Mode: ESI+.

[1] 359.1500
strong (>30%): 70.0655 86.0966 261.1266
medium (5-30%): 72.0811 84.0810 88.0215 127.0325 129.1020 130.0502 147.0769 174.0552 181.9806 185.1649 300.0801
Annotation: Small ions: 147.0769 C5H11N2O3+, 130.0502 C5H8NO3+, 86.0966 C5H12N+, 84.0810 C5H10N+, 72.0811 C4H10N+, 70.0655 C4H8N+. RT 30 s.

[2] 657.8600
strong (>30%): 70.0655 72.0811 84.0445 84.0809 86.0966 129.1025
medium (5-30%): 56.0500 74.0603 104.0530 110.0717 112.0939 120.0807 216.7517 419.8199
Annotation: Small ions: 129.1025 C6H13N2O+, 120.0807 C8H10N+, 86.0966 C5H12N+, 84.0809 C5H10N+, 84.0445 C4H6NO+, 74.0603 C3H8NO+, 72.0811 C4H10N+, 70.0655 C4H8N+, 56.0500 C3H6N+. RT 228 s.

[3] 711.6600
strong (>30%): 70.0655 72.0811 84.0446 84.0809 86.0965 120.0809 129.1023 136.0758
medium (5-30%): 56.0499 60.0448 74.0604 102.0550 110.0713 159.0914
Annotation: Formula candidates: C43H87N2O5+ (94% of fragment height). Under C43H87N2O5+: fragments: 159.0914 C10H11N2+, 136.0758 C8H10NO+, 129.1023 C6H13N2O+, 120.0809 C8H10N+, 102.0550 C4H8NO2+, 86.0965 C5H12N+, 84.0809 C5H10N+, 84.0446 C4H6NO+, 74.0604 C3H8NO+, 72.0811 C4H10N+, 70.0655 C4H8N+, 60.0448 C2H6NO+, 56.0499 C3H6N+. RT 238 s.

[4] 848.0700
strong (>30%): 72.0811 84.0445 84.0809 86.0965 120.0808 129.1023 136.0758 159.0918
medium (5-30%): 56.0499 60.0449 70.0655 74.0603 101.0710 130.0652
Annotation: Small ions: 159.0918 C10H11N2+, 136.0758 C8H10NO+, 130.0652 C9H8N+, 129.1023 C6H13N2O+, 120.0808 C8H10N+, 101.0710 C4H9N2O+, 86.0965 C5H12N+, 84.0809 C5H10N+, 84.0445 C4H6NO+, 74.0603 C3H8NO+, 72.0811 C4H10N+, 70.0655 C4H8N+, 60.0449 C2H6NO+, 56.0499 C3H6N+. RT 239 s.

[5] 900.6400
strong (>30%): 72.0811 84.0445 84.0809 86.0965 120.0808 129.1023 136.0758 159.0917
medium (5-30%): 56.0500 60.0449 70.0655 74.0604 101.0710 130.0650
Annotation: Small ions: 159.0917 C10H11N2+, 136.0758 C8H10NO+, 130.0650 C9H8N+, 129.1023 C6H13N2O+, 120.0808 C8H10N+, 101.0710 C4H9N2O+, 86.0965 C5H12N+, 84.0809 C5H10N+, 84.0445 C4H6NO+, 74.0604 C3H8NO+, 72.0811 C4H10N+, 70.0655 C4H8N+, 60.0449 C2H6NO+, 56.0500 C3H6N+. RT 239 s.

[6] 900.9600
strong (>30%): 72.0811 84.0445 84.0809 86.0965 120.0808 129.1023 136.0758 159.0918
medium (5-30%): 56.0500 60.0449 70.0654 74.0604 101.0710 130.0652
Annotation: Small ions: 159.0918 C10H11N2+, 136.0758 C8H10NO+, 130.0652 C9H8N+, 129.1023 C6H13N2O+, 120.0808 C8H10N+, 101.0710 C4H9N2O+, 86.0965 C5H12N+, 84.0809 C5H10N+, 84.0445 C4H6NO+, 74.0604 C3H8NO+, 72.0811 C4H10N+, 70.0654 C4H8N+, 60.0449 C2H6NO+, 56.0500 C3H6N+. RT 239 s.

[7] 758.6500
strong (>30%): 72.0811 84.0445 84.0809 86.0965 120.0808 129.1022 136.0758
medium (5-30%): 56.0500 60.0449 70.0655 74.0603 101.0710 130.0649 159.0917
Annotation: Small ions: 159.0917 C10H11N2+, 136.0758 C8H10NO+, 130.0649 C9H8N+, 129.1022 C6H13N2O+, 120.0808 C8H10N+, 101.0710 C4H9N2O+, 86.0965 C5H12N+, 84.0809 C5H10N+, 84.0445 C4H6NO+, 74.0603 C3H8NO+, 72.0811 C4H10N+, 70.0655 C4H8N+, 60.0449 C2H6NO+, 56.0500 C3H6N+. RT 243 s.

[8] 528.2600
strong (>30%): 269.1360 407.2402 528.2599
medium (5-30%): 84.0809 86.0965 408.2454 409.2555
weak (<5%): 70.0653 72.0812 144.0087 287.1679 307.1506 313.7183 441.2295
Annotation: Tentative composition C30H34N5O4+. The call may need more than this one scan. RT 244 s.

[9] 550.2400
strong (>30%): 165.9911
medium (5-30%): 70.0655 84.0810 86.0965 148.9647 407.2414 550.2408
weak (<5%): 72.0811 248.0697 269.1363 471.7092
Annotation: Small ions: 86.0965 C5H12N+, 84.0810 C5H10N+, 70.0655 C4H8N+. RT 244 s.

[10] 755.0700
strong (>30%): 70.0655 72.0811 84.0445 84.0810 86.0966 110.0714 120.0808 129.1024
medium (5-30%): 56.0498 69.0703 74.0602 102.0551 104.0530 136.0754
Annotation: Small ions: 129.1024 C6H13N2O+, 120.0808 C8H10N+, 110.0714 C5H8N3+, 102.0551 C4H8NO2+, 86.0966 C5H12N+, 84.0810 C5H10N+, 84.0445 C4H6NO+, 74.0602 C3H8NO+, 72.0811 C4H10N+, 70.0655 C4H8N+, 69.0703 C5H9+, 56.0498 C3H6N+. RT 256 s.

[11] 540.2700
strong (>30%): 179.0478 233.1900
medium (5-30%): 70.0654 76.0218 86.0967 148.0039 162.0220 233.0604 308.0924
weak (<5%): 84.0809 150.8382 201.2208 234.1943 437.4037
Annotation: Small ions: 86.0967 C5H12N+, 70.0654 C4H8N+. Formula candidates: C29H38N3O7+ (79% of fragment height). RT 268 s.

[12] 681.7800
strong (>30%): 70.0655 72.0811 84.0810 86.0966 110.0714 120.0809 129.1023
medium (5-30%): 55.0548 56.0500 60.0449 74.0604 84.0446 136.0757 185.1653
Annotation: Small ions: 136.0757 C8H10NO+, 129.1023 C6H13N2O+, 120.0809 C8H10N+, 110.0714 C5H8N3+, 86.0966 C5H12N+, 84.0810 C5H10N+, 84.0446 C4H6NO+, 74.0604 C3H8NO+, 72.0811 C4H10N+, 70.0655 C4H8N+, 60.0449 C2H6NO+, 56.0500 C3H6N+, 55.0548 C4H7+. RT 277 s.

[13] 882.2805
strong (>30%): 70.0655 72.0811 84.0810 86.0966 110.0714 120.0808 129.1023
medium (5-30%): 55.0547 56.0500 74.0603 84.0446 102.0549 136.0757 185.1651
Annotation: Small ions: 136.0757 C8H10NO+, 129.1023 C6H13N2O+, 120.0808 C8H10N+, 110.0714 C5H8N3+, 102.0549 C4H8NO2+, 86.0966 C5H12N+, 84.0810 C5H10N+, 84.0446 C4H6NO+, 74.0603 C3H8NO+, 72.0811 C4H10N+, 70.0655 C4H8N+, 56.0500 C3H6N+, 55.0547 C4H7+. RT 282 s.

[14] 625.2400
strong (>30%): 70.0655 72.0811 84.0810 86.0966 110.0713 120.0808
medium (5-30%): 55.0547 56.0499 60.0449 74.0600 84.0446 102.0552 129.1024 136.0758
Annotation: Small ions: 136.0758 C8H10NO+, 129.1024 C6H13N2O+, 120.0808 C8H10N+, 110.0713 C5H8N3+, 102.0552 C4H8NO2+, 86.0966 C5H12N+, 84.0810 C5H10N+, 84.0446 C4H6NO+, 74.0600 C3H8NO+, 72.0811 C4H10N+, 70.0655 C4H8N+, 60.0449 C2H6NO+, 56.0499 C3H6N+, 55.0547 C4H7+. RT 283 s.

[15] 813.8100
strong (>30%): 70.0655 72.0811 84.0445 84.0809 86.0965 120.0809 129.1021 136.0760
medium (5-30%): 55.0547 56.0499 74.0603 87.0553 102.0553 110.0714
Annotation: Small ions: 136.0760 C8H10NO+, 129.1021 C6H13N2O+, 120.0809 C8H10N+, 110.0714 C5H8N3+, 102.0553 C4H8NO2+, 87.0553 C3H7N2O+, 86.0965 C5H12N+, 84.0809 C5H10N+, 84.0445 C4H6NO+, 74.0603 C3H8NO+, 72.0811 C4H10N+, 70.0655 C4H8N+, 56.0499 C3H6N+, 55.0547 C4H7+. RT 289 s.

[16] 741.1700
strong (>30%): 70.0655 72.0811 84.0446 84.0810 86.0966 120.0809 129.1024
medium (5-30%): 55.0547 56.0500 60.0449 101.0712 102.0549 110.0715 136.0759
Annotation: Small ions: 136.0759 C8H10NO+, 129.1024 C6H13N2O+, 120.0809 C8H10N+, 110.0715 C5H8N3+, 102.0549 C4H8NO2+, 101.0712 C4H9N2O+, 86.0966 C5H12N+, 84.0810 C5H10N+, 84.0446 C4H6NO+, 72.0811 C4H10N+, 70.0655 C4H8N+, 60.0449 C2H6NO+, 56.0500 C3H6N+, 55.0547 C4H7+. RT 292 s.

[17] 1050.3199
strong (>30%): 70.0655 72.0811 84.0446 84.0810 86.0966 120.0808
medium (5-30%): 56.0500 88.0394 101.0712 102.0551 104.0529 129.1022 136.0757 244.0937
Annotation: Small ions: 136.0757 C8H10NO+, 129.1022 C6H13N2O+, 120.0808 C8H10N+, 102.0551 C4H8NO2+, 101.0712 C4H9N2O+, 88.0394 C3H6NO2+, 86.0966 C5H12N+, 84.0810 C5H10N+, 84.0446 C4H6NO+, 72.0811 C4H10N+, 70.0655 C4H8N+, 56.0500 C3H6N+. RT 294 s.

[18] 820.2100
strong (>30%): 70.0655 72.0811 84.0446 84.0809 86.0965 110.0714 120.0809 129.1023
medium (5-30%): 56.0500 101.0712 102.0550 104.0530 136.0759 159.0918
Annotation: Small ions: 159.0918 C10H11N2+, 136.0759 C8H10NO+, 129.1023 C6H13N2O+, 120.0809 C8H10N+, 110.0714 C5H8N3+, 102.0550 C4H8NO2+, 101.0712 C4H9N2O+, 86.0965 C5H12N+, 84.0809 C5H10N+, 84.0446 C4H6NO+, 72.0811 C4H10N+, 70.0655 C4H8N+, 56.0500 C3H6N+. RT 299 s.

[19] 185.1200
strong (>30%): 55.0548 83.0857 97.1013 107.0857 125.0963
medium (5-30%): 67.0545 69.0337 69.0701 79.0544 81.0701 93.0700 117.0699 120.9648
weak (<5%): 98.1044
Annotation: Small ions: 117.0699 C9H9+. RT 443 s.

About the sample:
Organism: Mus musculus
MS platform: Q Exactive
Run details: material: ileum; method: reverse phase C18, positive ESI, Q Exactive; extract: methanol-water (1:1)
Study: ABX 3D Mouse Plates 1-16
MassIVE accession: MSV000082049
